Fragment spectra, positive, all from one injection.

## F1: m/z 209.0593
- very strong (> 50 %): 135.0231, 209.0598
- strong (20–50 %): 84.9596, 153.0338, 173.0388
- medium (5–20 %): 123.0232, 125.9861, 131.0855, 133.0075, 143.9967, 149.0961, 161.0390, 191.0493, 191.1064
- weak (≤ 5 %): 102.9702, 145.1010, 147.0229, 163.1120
Probably not a sample metabolite as such: calcium adduct ion, CaC8H13N2O2+. This scan alone may not settle the call. RT = 3.3 min

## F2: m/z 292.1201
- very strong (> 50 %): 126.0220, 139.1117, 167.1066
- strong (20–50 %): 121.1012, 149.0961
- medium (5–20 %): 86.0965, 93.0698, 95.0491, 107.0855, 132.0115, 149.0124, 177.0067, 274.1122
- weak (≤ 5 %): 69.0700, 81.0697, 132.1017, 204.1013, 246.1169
Tentatively the lipid FA 10:2;O amide of taurine (C12H21NO5S, [M+H]+). RT = 3.3 min.
Annotated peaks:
  86.0965 = C5H12N+
  93.0698 = C7H9+ (loss of C5H13NO5S)
  95.0491 = C6H7O+ (loss of C6H15NO4S)
  107.0855 = C8H11+ (loss of C4H11NO5S)
  121.1012 = C9H13+ (loss of C3H9NO5S)
  126.0220 = C2H8NO3S+ (loss of C10H14O2)
  132.0115 = C4H6NO2S+ (loss of C8H16O3)
  139.1117 = C9H15O+ (loss of C3H7NO4S)
  149.0961 = C10H13O+ (loss of C2H9NO4S)
  167.1066 = C10H15O2+ (loss of C2H7NO3S)

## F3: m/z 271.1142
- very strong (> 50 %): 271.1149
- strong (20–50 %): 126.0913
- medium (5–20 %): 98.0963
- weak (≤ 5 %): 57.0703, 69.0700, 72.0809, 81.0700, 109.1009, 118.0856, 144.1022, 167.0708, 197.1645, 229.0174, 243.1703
Not annotated. RT = 3.3 min

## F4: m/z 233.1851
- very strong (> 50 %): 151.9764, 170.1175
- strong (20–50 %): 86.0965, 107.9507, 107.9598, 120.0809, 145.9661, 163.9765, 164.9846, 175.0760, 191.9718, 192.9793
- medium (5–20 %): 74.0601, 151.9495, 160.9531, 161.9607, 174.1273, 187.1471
Ion formula probably C11H25N2O3+. This ion alone may not settle the call. Much of the strong signal is not assigned to this ion. RT = 3.3 min

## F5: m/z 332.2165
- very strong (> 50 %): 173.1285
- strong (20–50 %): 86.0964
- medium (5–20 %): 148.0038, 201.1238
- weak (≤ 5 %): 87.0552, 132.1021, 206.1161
Tentatively Ser-Ile-Leu, CCC(C)C(NC(=O)C(N)CO)C(=O)NC(CC(C)C)C(=O)O or a related isomer (C15H29N3O5, [M+H]+). Likely class: Carboxylic acids and derivatives. RT = 3.3 min.
Annotated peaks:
  86.0964 = C5H12N+
  173.1285 = C8H17N2O2+ (loss of C7H13NO3)
  201.1238 = C9H17N2O3+ (loss of C6H13NO2)
Ranked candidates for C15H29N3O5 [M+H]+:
  16% Ser-Ile-Ile, CCC(C)C(NC(=O)C(NC(=O)C(N)CO)C(C)CC)C(=O)O
  10% Ser-Ile-Leu, CCC(C)C(NC(=O)C(N)CO)C(=O)NC(CC(C)C)C(=O)O
  4% Ser-Leu-Leu, CC(C)CC(NC(=O)C(CC(C)C)NC(=O)C(N)CO)C(=O)O
  4% Ser-Leu-Ile, CCC(C)C(NC(=O)C(CC(C)C)NC(=O)C(N)CO)C(=O)O
  66% other

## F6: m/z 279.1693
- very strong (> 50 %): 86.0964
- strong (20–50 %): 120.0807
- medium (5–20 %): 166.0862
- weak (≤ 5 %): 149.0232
Tentatively H-Leu-Phe-OH, CC(C)CC(N)C(=O)NC(Cc1ccccc1)C(=O)O or a related isomer (C15H22N2O3, [M+H]+). Likely class: Carboxylic acids and derivatives. RT = 3.3 min.
Annotated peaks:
  86.0964 = C5H12N+ (loss of C10H11NO3)
  120.0807 = C8H10N+ (loss of C7H13NO3)
  166.0862 = C9H12NO2+ (loss of C6H11NO)
Ranked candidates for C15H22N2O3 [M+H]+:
  53% H-Leu-Phe-OH, CC(C)CC(N)C(=O)NC(Cc1ccccc1)C(=O)O
  6% H-Ile-Phe, CCC(C)C(N)C(=O)NC(Cc1ccccc1)C(=O)O
  41% other

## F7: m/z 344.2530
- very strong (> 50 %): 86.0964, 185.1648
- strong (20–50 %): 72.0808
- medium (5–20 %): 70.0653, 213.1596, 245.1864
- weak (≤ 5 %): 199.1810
Tentatively Val-Leu-Ile, CCC(C)C(NC(=O)C(CC(C)C)NC(=O)C(N)C(C)C)C(=O)O or a related isomer (C17H33N3O4, [M+H]+). RT = 3.4 min.
Annotated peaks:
  70.0653 = C4H8N+
  72.0808 = C4H10N+
  86.0964 = C5H12N+
  185.1648 = C10H21N2O+ (loss of C7H13NO3)
  199.1810 = C11H23N2O+ (loss of C6H11NO3)
  213.1596 = C11H21N2O2+ (loss of C6H13NO2)
  245.1864 = C12H25N2O3+ (loss of C5H9NO)
Ranked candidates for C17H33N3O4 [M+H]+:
  6% Val-Ile-Ile, CCC(C)C(NC(=O)C(NC(=O)C(N)C(C)C)C(C)CC)C(=O)O
  4% Val-Ile-Leu, CCC(C)C(NC(=O)C(N)C(C)C)C(=O)NC(CC(C)C)C(=O)O
  3% Val-Leu-Ile, CCC(C)C(NC(=O)C(CC(C)C)NC(=O)C(N)C(C)C)C(=O)O
  87% other

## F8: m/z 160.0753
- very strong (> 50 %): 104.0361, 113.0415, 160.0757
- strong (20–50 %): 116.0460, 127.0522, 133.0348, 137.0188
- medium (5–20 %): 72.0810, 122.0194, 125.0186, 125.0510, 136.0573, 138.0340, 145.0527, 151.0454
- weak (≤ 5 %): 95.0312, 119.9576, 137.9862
Ion formula probably C10H10NO+. This scan alone may not settle the call. Much of the strong signal is not assigned to this ion. RT = 3.4 min

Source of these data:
Organism or sample type: Nasua nasua
Instrument: Q Exactive
Method: LC-MS/MS, Q Exactive, DDA
Material: feces
Extract: 50% methanol
Project: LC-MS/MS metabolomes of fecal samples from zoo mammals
Tags: Feces
